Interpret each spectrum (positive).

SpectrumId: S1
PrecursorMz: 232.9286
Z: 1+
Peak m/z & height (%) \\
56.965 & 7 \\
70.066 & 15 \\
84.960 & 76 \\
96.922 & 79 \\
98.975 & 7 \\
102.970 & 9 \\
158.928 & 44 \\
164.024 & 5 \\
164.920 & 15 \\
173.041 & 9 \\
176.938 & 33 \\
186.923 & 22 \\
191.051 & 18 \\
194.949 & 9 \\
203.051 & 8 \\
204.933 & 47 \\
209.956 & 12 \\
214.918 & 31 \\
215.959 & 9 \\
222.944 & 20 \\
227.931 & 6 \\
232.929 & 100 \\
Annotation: Likely inorganic or metal-containing ion. Retention time: 0.2 min.

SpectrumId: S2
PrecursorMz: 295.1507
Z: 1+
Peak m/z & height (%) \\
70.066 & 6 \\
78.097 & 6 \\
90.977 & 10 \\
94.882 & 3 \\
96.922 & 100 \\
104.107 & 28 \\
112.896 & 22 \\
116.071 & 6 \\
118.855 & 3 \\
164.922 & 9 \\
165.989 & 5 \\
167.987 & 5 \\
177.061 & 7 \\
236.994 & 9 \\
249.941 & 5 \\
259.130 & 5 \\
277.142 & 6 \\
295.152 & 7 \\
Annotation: Tentative composition C11H23N2O7+. This scan alone may not settle the call. Some main peaks are unassigned, so the spectrum may be mixed. Retention time: 0.2 min.

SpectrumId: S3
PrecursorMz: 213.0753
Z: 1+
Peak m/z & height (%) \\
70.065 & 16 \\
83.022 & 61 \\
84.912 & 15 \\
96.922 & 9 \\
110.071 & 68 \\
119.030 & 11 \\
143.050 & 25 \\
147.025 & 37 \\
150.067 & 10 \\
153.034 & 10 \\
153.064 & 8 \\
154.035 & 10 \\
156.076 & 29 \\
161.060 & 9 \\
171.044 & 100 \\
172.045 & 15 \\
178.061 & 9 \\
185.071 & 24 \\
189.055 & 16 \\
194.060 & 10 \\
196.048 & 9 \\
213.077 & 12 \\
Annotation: Tentative composition C6H14KN4O2+. This ion alone may not settle the call. Some main peaks are unassigned, so the spectrum may be mixed. Retention time: 0.2 min.

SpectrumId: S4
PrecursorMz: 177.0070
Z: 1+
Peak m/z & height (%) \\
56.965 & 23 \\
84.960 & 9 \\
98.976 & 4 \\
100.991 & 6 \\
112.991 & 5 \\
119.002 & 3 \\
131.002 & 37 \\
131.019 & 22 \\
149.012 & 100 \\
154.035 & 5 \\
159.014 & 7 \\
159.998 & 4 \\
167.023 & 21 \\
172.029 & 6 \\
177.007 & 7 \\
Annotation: Reads as calcium adduct ion (CaC4H9O5+). This scan alone may not settle the call. Retention time: 0.2 min.

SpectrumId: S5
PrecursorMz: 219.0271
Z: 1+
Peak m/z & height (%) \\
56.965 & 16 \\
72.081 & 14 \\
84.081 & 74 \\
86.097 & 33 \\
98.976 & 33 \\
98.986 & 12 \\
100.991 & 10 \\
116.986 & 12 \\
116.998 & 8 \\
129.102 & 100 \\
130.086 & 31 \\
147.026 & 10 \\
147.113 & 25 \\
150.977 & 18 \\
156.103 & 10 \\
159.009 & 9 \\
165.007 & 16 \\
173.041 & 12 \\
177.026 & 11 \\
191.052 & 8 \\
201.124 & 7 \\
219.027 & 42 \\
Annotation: No formula scored well. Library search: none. Retention time: 0.3 min.

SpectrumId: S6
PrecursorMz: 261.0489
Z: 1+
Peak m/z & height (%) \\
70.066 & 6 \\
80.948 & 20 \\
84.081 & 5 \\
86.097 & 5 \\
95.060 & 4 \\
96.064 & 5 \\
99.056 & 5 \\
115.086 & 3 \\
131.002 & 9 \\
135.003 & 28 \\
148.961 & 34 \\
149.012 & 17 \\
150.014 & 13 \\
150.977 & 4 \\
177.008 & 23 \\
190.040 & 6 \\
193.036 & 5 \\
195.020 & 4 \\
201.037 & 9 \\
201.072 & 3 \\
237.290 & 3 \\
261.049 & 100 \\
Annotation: Fragments with one fitting formula: 99.056 C4H7N2O+, 95.060 C5H7N2+, 70.066 C4H8N+. Commonly read as 70.066 (proline immonium), though other structures fit. No formula scored well. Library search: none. Retention time: 0.3 min.

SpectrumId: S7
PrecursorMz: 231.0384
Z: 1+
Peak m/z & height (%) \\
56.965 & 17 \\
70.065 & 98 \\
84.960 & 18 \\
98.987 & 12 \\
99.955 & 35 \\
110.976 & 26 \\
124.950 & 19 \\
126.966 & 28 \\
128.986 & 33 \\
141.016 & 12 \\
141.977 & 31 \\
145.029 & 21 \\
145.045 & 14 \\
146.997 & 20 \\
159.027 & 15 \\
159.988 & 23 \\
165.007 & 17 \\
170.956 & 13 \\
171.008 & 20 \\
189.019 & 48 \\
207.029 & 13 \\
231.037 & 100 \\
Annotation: No formula scored well. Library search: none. Retention time: 0.3 min.

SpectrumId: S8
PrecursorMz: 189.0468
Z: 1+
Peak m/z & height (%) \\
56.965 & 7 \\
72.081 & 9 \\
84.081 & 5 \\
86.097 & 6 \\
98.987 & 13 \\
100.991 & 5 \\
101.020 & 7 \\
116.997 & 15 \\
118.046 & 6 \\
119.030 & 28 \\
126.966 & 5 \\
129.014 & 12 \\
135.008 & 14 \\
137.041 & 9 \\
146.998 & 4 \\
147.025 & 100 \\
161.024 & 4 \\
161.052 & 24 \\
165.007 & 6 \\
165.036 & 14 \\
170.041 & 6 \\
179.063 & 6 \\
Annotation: Losses from the precursor: CO to 161.052. No formula scored well. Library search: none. Retention time: 0.3 min.

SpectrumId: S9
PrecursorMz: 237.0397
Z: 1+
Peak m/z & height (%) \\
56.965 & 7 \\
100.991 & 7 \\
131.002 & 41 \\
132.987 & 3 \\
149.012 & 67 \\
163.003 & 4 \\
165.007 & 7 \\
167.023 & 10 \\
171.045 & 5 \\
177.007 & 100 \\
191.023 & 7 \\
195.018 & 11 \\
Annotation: Likely metal adduct ion. Retention time: 0.3 min.

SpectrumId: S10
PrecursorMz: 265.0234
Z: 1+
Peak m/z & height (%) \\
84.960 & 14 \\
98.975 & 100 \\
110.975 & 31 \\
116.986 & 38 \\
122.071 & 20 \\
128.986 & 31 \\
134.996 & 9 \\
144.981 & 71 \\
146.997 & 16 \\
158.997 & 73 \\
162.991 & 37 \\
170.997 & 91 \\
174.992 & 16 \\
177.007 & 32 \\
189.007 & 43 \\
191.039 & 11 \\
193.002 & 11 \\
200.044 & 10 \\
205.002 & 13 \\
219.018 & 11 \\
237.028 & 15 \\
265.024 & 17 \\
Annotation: Reads as calcium adduct ion (CaC7H13O8+). Retention time: 0.3 min.

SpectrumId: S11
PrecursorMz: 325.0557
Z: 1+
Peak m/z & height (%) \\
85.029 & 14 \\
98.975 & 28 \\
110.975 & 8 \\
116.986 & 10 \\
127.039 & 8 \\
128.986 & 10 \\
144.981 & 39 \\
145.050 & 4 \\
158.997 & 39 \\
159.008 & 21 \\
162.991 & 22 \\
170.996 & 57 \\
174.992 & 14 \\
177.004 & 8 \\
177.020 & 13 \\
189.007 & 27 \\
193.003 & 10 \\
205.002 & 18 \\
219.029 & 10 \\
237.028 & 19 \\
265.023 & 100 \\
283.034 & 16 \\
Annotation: Fragments with one fitting formula: 127.039 C6H7O3+, 85.029 C4H5O2+. No formula scored well. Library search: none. Retention time: 0.3 min.

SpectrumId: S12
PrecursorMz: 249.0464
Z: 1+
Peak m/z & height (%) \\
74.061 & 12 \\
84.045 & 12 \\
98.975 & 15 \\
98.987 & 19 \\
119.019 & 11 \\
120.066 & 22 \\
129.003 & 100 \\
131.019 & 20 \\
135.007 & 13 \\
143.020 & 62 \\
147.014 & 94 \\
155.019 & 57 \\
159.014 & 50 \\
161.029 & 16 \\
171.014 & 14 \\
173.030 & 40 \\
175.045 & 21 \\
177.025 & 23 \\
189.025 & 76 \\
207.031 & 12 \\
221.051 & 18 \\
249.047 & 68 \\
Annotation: Losses from the precursor: CO to 221.051, C2H4O2 to 189.025, C2H2O3 to 175.045. Fragments with one fitting formula: 84.045 C4H6NO+. No formula scored well. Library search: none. Retention time: 0.3 min.

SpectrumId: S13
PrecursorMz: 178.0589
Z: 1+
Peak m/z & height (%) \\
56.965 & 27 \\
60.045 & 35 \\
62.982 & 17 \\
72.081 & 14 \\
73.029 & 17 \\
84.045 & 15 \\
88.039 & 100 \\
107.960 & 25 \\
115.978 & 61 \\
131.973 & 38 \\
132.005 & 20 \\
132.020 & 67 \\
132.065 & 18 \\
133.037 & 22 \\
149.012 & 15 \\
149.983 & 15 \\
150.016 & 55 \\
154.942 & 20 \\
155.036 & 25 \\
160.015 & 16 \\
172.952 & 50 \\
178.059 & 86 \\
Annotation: The ion is C6H9N3NaO2+. This scan alone may not settle the call. Some main peaks are unassigned, so the spectrum may be mixed. Retention time: 0.3 min.

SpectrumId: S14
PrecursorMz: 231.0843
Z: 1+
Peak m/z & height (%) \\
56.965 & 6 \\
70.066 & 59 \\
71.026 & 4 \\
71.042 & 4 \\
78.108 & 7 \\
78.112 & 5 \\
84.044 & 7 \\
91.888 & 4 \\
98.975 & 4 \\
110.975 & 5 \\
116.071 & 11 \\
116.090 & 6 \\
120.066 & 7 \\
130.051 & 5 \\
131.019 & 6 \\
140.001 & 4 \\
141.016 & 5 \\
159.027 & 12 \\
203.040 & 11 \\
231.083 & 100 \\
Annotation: Fragments with one fitting formula: 120.066 C4H10NO3+, 84.044 C4H6NO+, 70.066 C4H8N+. Commonly read as 70.066 (proline immonium), though other structures fit. No formula scored well. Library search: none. Retention time: 0.3 min.

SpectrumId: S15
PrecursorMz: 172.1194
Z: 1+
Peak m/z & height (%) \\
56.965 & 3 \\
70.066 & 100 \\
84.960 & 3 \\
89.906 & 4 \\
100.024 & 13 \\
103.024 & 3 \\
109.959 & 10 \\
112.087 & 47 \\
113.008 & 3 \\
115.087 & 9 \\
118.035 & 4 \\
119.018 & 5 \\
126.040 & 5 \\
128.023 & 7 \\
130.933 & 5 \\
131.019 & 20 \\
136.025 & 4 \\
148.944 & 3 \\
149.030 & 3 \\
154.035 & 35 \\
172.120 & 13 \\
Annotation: Tentative composition C6H14N5O+. This scan alone may not settle the call. Retention time: 0.3 min.
Assigned peaks: 70.066: C4H8N+ (C2H6N4O lost); 112.087: C5H10N3+ (CH4N2O lost); 115.087: C5H11N2O+ (CH3N3 lost); 172.120: C6H14N5O+ precursor

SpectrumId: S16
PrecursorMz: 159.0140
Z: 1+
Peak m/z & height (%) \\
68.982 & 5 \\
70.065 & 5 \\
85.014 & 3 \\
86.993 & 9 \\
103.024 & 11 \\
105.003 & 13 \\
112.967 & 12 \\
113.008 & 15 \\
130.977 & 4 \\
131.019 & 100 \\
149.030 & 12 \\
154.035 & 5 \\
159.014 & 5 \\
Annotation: Losses from the precursor: CO to 131.019, CH2O2 to 113.008. No formula scored well. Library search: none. Retention time: 0.3 min.

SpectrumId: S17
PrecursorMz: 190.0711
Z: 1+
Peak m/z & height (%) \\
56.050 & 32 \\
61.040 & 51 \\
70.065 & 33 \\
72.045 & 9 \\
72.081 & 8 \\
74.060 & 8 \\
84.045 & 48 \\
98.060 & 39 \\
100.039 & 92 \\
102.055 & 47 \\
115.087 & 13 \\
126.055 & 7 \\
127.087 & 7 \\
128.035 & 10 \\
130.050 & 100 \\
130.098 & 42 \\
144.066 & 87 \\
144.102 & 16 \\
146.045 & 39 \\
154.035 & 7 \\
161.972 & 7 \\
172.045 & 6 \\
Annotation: Ion C7H12NO5+, likely [M+H]+ of C7H11NO5; structure open. Class: Carboxylic acids and derivatives. Retention time: 0.3 min.
Possible structures for C7H11NO5 [M+H]+ (probability): 2-(3-oxopropylamino)butanedioic acid, O=CCCNC(CC(=O)O)C(=O)O 0.10; CC(=O)C(=O)NC(C(=O)O)C(C)O (in silico) 0.06; not listed 0.84
Assigned peaks: 56.050: C3H6N+ (C4H6O5 lost); 70.065: C4H8N+ (C3H4O5 lost); 72.045: C3H6NO+ (C4H6O4 lost); 72.081: C4H10N+ (C3H2O5 lost); 74.060: C3H8NO+ (C4H4O4 lost); 84.045: C4H6NO+ (C3H6O4 lost); 98.060: C5H8NO+ (C2H4O4 lost); 100.039: C4H6NO2+ (C3H6O3 lost); 102.055: C4H8NO2+ (C3H4O3 lost); 126.055: C6H8NO2+ (CH2O2 + H2O lost); 128.035: C5H6NO3+ (C2H6O2 lost); 130.050: C5H8NO3+ (C2H4O2 lost); 144.066: C6H10NO3+ (CH2O2 lost); 146.045: C5H8NO4+ (C2H4O lost)

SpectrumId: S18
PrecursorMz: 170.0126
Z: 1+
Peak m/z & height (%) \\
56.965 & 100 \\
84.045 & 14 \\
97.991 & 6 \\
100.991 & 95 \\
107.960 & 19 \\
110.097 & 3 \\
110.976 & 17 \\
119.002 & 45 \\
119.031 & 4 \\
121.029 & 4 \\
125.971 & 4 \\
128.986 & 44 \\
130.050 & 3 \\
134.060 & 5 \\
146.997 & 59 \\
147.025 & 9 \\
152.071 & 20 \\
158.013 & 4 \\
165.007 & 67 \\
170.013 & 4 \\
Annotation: Reads as calcium adduct ion (CaC5H8NO3+). Retention time: 0.3 min.

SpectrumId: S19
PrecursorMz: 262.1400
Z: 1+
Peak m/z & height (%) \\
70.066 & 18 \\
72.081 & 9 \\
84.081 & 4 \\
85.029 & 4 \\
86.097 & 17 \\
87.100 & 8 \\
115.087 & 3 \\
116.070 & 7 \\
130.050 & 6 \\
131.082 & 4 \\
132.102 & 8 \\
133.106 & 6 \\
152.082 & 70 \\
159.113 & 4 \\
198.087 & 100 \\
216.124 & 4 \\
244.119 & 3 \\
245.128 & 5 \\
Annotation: Tentative composition C10H20N3O5+. This ion alone may not settle the call. Retention time: 0.4 min.
Assigned peaks: 70.066: C4H8N+ (C6H12N2O5 lost); 72.081: C4H10N+ (C6H10N2O5 lost); 84.081: C5H10N+ (C5H10N2O5 lost); 86.097: C5H12N+ (C5H8N2O5 lost); 116.070: C5H10NO2+ (C5H10N2O3 lost); 130.050: C5H8NO3+ (C5H12N2O2 lost); 131.082: C5H11N2O2+ (C5H9NO3 lost); 132.102: C6H14NO2+ (C4H6N2O3 lost); 152.082: C7H10N3O+ (C3H10O4 lost); 198.087: C8H12N3O3+ (C2H8O2 lost)

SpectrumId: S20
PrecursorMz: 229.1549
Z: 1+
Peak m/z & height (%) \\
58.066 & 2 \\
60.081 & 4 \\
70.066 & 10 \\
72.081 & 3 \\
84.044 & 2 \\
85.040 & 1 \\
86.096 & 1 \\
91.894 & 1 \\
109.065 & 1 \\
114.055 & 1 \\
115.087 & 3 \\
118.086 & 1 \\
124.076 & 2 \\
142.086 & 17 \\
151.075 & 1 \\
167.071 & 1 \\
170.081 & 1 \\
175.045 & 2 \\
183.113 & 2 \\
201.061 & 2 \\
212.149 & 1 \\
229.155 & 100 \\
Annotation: Tentatively Tmap, CC(C(=O)N1CCCC1C(=O)[O-])[N+](C)(C)C (C11H21N2O3, [M]+). Class: Carboxylic acids and derivatives. Retention time: 0.4 min.
Possible structures for C11H20N2O3 [M]+ (probability): Tmap, CC(C(=O)N1CCCC1C(=O)[O-])[N+](C)(C)C 0.66; not listed 0.34
Assigned peaks: 58.066: C3H8N+ (C8H13NO3 lost); 60.081: C3H10N+ (C8H11NO3 lost); 70.066: C4H8N+ (C7H13NO3 lost); 72.081: C4H10N+ (C7H11NO3 lost); 84.044: C4H6NO+ (C7H15NO2 lost); 85.040: C3H5N2O+ (C8H16O2 lost); 86.096: C5H12N+ (C6H9NO3 lost); 109.065: C7H9O+ (C4H12N2O2 lost); 114.055: C5H8NO2+ (C6H13NO lost); 115.087: C5H11N2O+ (C6H10O2 lost); 118.086: C5H12NO2+ (C6H9NO lost); 124.076: C7H10NO+ (C4H11NO2 lost); 142.086: C7H12NO2+ (C4H9NO lost); 151.075: C9H11O2+ (C2H10N2O lost); 170.081: C8H12NO3+ (C3H9N lost); 183.113: C9H15N2O2+ (C2H6O lost); 229.155: C11H21N2O3+ precursor

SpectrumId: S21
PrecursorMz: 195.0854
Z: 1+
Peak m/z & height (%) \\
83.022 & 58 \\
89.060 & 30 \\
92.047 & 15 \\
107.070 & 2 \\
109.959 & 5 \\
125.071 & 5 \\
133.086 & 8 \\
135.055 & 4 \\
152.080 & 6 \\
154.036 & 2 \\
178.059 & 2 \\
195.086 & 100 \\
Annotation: Ion C6H12N4NaO2+, likely [M+Na]+ of C6H12N4O2; structure open. Retention time: 0.4 min.
Possible structures for C6H12N4O2 [M+Na]+ (probability): NC(=O)NC1CCCN1C(N)=O (in silico) 0.16; Crotonylidene diurea, CC1CC(NC(N)=O)NC(=O)N1 0.10; not listed 0.74
Assigned peaks: 89.060: C4H9O2+ (C2H3N4Na lost); 92.047: C4H7NNa+ (C2H5N3O2 lost); 125.071: C6H9N2O+ (H3N2NaO lost); 152.080: C5H11N3NaO+ (HNCO lost); 195.086: C6H12N4NaO2+ precursor

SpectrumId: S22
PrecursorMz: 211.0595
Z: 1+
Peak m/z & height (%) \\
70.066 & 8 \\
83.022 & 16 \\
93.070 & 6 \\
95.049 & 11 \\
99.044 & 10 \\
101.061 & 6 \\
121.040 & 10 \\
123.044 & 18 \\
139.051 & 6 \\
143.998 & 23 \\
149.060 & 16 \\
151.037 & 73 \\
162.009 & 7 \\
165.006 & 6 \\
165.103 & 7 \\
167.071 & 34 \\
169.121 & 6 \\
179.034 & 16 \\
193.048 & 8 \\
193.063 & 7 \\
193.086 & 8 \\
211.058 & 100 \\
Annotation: Losses from the precursor: CH4O to 179.034, CO2 to 167.071. Fragments with one fitting formula: 167.071 C9H11O3+, 139.051 C6H7N2O2+, 123.044 C7H7O2+, 99.044 C5H7O2+, 95.049 C6H7O+, 93.070 C7H9+. No formula scored well. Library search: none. Retention time: 0.4 min.

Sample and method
Species: Homo sapiens
Acquired on: Q Exactive
Study design: Skin swabs from palms, back of hand and forehead were compared between people working in a pharmacy and people in a controlled environment. The study looks at possible drug contamination on skin.
Material: skin swab
Project: Pharm vs Control Skin study
Tags: Skin, Metabolomics, Drugs
